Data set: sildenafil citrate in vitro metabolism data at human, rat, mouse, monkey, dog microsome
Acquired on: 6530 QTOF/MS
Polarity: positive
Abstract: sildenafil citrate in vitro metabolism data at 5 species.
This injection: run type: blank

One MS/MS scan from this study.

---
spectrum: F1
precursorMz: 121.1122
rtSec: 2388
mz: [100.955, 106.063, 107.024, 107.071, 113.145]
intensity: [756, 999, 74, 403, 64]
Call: No confident formula. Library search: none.
